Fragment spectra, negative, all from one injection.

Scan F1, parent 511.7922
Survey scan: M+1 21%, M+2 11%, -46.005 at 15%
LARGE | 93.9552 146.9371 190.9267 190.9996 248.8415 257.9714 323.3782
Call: Likely inorganic or metal-containing ion. Confidence 0.65. It comes off at 7.3 min. Collision energy 30.

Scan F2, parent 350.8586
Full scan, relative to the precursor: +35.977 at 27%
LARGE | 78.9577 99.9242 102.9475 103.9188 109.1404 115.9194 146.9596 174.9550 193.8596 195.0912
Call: Likely inorganic or metal-containing ion. Confidence 0.65. It comes off at 4.6 min. Collision energy 30.

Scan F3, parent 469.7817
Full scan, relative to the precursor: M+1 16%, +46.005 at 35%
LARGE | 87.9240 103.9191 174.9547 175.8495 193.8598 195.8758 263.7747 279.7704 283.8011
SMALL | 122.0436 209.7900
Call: Likely inorganic or metal-containing ion. Confidence 0.80. It comes off at 3.7 min. Collision energy 30.

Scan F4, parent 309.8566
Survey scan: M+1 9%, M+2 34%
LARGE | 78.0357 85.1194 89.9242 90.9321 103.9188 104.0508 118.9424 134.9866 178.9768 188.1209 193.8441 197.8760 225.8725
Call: Likely inorganic or metal-containing ion. Confidence 0.80. It comes off at 5.5 min. Collision energy 30.

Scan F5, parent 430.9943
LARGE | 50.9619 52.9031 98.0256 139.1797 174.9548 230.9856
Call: Likely inorganic or metal-containing ion. Confidence 0.65. It comes off at 3.1 min. Collision energy 30.

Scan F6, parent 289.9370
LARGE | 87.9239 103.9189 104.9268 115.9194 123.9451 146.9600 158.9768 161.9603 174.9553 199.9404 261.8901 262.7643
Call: Likely inorganic or metal-containing ion. Confidence 0.80. It comes off at 7.8 min. Collision energy 30.

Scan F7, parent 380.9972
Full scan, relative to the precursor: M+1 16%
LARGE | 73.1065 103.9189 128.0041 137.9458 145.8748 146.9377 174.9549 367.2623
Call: Likely inorganic or metal-containing ion. Confidence 0.65. It comes off at 3.5 min. Collision energy 30.

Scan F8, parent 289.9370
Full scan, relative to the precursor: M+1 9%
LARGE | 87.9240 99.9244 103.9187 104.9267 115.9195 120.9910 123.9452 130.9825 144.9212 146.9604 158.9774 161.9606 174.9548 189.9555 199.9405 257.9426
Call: Likely inorganic or metal-containing ion. Confidence 0.80. It comes off at 6.6 min. Collision energy 30.

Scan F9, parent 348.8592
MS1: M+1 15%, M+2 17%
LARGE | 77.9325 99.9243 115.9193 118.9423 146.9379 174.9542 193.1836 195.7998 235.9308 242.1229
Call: Likely inorganic or metal-containing ion. Confidence 0.65. It comes off at 7.3 min. Collision energy 30.

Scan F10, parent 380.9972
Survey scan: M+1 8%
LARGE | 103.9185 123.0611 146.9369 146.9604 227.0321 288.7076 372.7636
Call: Likely inorganic or metal-containing ion. Confidence 0.65. It comes off at 6.9 min. Collision energy 30.

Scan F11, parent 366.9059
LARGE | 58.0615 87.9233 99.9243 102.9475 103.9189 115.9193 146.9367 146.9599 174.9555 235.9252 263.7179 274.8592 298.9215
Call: Likely inorganic or metal-containing ion. Confidence 0.80. It comes off at 3.7 min. Collision energy 30.

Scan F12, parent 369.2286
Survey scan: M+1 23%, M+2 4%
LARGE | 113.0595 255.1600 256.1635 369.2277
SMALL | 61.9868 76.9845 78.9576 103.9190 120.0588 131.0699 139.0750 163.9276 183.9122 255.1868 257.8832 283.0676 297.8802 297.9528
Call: Ion formula probably C20H33O6-. Confidence 0.61. It comes off at 3.2 min. Collision energy 30.
Peak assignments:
- 255.1600 = C14H23O4-
- 369.2277 = C20H33O6- precursor

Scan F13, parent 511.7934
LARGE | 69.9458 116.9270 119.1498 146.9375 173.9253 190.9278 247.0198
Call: Likely inorganic or metal-containing ion. Confidence 0.80. It comes off at 5.5 min. Collision energy 30.

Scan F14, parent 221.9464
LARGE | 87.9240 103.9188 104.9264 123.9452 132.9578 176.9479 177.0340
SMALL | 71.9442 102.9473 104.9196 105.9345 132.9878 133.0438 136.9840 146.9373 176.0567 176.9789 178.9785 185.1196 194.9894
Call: Likely inorganic or metal-containing ion. Confidence 0.80. It comes off at 4.3 min. Collision energy 30.

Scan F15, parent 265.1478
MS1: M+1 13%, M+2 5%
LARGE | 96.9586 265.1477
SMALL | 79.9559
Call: Ion formula C12H25O4S-; adduct and structure open. This scan alone may not settle the call. It comes off at 6.0 min. Collision energy 30.

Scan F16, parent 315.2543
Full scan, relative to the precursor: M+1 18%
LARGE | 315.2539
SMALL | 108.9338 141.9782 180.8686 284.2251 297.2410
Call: Ion formula probably C18H35O4-. It comes off at 7.7 min. Collision energy 30.

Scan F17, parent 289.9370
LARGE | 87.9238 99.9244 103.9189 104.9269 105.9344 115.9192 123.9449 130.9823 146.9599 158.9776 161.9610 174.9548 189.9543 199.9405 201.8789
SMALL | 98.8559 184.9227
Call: Likely inorganic or metal-containing ion. Confidence 0.80. It comes off at 5.5 min. Collision energy 30.

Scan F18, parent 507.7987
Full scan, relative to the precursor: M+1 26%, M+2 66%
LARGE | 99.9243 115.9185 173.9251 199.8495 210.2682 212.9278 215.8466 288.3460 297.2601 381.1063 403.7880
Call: Likely inorganic or metal-containing ion. Confidence 0.65. It comes off at 2.8 min. Collision energy 30.

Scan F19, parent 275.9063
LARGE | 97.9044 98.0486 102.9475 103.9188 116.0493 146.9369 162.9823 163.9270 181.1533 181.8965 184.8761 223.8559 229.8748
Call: Likely inorganic or metal-containing ion. Confidence 0.65. It comes off at 8.2 min. Collision energy 30.

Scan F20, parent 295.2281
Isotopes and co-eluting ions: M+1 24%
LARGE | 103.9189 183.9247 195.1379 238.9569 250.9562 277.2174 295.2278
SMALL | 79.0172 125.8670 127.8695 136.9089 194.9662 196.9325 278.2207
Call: Ion formula probably C18H31O3-. It comes off at 8.4 min. Collision energy 30.

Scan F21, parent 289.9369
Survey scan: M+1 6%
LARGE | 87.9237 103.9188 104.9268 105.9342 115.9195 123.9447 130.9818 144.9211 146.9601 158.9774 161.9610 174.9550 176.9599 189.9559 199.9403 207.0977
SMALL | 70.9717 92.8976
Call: Likely inorganic or metal-containing ion. Confidence 0.80. It comes off at 4.7 min. Collision energy 30.

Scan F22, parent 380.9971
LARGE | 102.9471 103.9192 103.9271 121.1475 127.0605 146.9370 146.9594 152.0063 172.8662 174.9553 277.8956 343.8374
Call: Likely inorganic or metal-containing ion. Confidence 0.65. It comes off at 5.5 min. Collision energy 30.

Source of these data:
Species named by the depositors: Reticulitermes speratus
Acquired on: Q Exactive
This injection: tissue: King food; isolate: KF_MT552; organism: Reticulitermes speratus
Accession: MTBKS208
